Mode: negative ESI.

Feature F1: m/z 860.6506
101.0265 8
104.9450 3
113.0235 3
119.0418 2
256.2370 3
309.3203 2
380.3706 3
410.3674 35
411.3672 7
652.5507 2
772.5981 7 C43H82NO10- (loss of C4H8O2)
814.6447 100 C46H88NO10- (loss of CH2O2)
815.4521 2
815.6404 47
816.6523 11
Result: The ion is C47H90NO12-. Class: Sphingolipids. This scan alone may not settle the call. Elutes at 290 s. Energy setting: 20.

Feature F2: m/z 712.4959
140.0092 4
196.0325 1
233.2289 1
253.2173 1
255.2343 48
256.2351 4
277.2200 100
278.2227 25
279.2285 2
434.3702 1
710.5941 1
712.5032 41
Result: Tentative composition C39H71NO8P-. This spectrum alone may not be enough to confirm it. Elutes at 242 s. Energy setting: 20.

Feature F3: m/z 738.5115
277.2216 8
278.2206 3
279.2332 100 C18H31O2-
280.2381 22
280.3300 2
281.2476 8 C18H33O2-
282.2525 5
476.2845 3
477.2970 1
617.5557 1
738.5086 36 precursor
Result: Tentatively the lipid PE 36:4 (C41H74NO8P, [M-H]-). This scan alone may not settle the call. Elutes at 246 s. Energy setting: 20.

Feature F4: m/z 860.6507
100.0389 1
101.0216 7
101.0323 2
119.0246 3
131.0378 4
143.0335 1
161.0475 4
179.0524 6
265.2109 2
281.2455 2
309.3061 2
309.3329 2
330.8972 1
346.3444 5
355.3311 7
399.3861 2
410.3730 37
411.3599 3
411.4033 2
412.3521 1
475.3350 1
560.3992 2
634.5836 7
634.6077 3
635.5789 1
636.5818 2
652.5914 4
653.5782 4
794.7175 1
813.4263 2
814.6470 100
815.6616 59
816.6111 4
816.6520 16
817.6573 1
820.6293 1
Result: The ion is C47H90NO12-. This scan alone may not settle the call. Elutes at 291 s. Energy setting: 20.

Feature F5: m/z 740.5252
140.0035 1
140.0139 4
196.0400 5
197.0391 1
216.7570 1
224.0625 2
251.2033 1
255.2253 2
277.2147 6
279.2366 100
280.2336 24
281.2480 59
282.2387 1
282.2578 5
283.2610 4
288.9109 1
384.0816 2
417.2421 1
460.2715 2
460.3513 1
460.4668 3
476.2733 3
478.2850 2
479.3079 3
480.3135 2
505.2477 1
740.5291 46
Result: The ion is C41H75NO8P-. Elutes at 260 s. Energy setting: 20.

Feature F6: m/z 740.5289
140.0085 3
140.0173 3
196.0399 5
224.0886 1
259.1958 1
277.2187 100 C18H29O2-
277.3355 1
278.2211 19
279.2375 8
280.2386 4
281.2574 2
283.2676 36
284.2711 12
285.2665 2
302.9213 3
480.3102 4 C23H47NO7P-
481.3050 1
497.3068 3
625.2817 1
740.5266 30 precursor
Result: C41H75NO8P-; most likely C41H76NO8P as [M-H]-. No structure assigned. Class: Glycerophospholipids. This scan alone may not settle the call. Elutes at 263 s. Energy setting: 20.

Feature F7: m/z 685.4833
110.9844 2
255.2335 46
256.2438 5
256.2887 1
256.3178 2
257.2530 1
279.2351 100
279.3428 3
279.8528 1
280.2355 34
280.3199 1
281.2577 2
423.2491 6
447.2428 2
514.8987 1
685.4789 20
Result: Tentative composition C38H70O8P-. Another ion of the same compound would help confirm this. Elutes at 244 s. Energy setting: 20.

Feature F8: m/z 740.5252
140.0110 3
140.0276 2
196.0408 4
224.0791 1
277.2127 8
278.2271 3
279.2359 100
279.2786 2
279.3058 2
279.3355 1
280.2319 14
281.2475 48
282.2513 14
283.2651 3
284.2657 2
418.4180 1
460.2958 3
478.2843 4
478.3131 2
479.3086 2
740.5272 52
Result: The ion is C41H75NO8P-. Elutes at 259 s. Energy setting: 20.

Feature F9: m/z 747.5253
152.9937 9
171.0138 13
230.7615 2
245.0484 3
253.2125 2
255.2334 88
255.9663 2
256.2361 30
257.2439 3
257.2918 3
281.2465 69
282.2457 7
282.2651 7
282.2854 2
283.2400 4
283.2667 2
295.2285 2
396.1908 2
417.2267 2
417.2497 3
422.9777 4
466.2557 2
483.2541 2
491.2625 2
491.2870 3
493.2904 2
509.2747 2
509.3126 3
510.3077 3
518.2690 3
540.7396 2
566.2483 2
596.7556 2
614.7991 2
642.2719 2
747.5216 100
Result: The ion is C40H76O10P-. This scan alone may not settle the call. Elutes at 248 s. Energy setting: 20.

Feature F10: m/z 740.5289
140.0102 2
168.1165 2
196.0452 2
233.2220 1
255.2219 2
277.2181 100 C18H29O2-
278.2230 25
279.2367 15
281.2482 8 C18H33O2-
283.2183 1
283.2676 46
284.2672 12
307.2592 1
478.3078 1
480.3112 3
740.5302 47 precursor
Result: C41H75NO8P-; most likely C41H76NO8P as [M-H]-. No structure assigned. This scan alone may not settle the call. Elutes at 262 s. Energy setting: 20.

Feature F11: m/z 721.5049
152.9896 2
153.0029 3
175.9583 1
227.0266 1
227.1360 1
250.8644 1
255.0389 1
255.2329 100 C16H31O2-
256.2417 18
279.2229 1
391.1721 3
391.2277 1
393.2289 1
465.2707 3
466.2915 1
474.1768 1
483.2846 6
613.4557 2
721.5125 41
Result: Tentative composition C38H74O10P-. Elutes at 244 s. Energy setting: 20.

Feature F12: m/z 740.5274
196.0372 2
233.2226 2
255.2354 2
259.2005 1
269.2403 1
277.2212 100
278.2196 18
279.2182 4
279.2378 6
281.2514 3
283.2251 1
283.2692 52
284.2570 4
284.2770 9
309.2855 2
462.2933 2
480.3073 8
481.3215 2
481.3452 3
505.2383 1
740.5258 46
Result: The ion is C41H75NO8P-. This scan alone may not settle the call. Much of the strong signal is not assigned to this ion. Elutes at 265 s. Energy setting: 20.

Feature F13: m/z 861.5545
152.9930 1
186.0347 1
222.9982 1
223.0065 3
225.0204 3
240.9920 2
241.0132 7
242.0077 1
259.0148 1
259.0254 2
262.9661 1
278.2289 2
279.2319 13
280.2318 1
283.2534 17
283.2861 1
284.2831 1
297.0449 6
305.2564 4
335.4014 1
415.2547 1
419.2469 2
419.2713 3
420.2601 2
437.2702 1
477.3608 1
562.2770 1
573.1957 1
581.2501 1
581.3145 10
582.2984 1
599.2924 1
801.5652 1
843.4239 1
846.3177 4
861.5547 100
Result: The ion is C45H82O13P-. Elutes at 246 s. Energy setting: 20.

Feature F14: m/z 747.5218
152.9926 4
255.1986 1
255.2330 92 C16H31O2-
256.2387 13
257.2380 4
280.1960 3
281.2513 63
282.2552 15
283.2338 2
283.7854 1
391.2210 2
417.2440 4
466.2936 1
484.2859 1
491.2765 3
493.2920 1
509.2916 2
617.5231 1
747.5222 100 precursor
Result: The ion is C40H76O10P-. Class: Glycerophospholipids. This scan alone may not settle the call. Elutes at 246 s. Energy setting: 20.

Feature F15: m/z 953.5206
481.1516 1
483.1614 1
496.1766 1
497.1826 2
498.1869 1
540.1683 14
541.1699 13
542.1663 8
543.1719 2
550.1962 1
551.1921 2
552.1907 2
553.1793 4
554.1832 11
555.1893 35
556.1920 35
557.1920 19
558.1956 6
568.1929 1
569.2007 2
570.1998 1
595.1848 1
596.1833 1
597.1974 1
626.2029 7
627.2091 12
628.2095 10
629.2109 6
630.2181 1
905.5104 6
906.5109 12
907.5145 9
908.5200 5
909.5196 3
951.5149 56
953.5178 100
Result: Losses from the precursor: CH2O2 to 907.5145, CH4S to 905.5104. Elutes at 270 s. Energy setting: 20.

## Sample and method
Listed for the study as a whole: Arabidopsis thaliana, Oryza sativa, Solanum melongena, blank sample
Acquired on: Waters XEVO-G2QTOF
Dataset: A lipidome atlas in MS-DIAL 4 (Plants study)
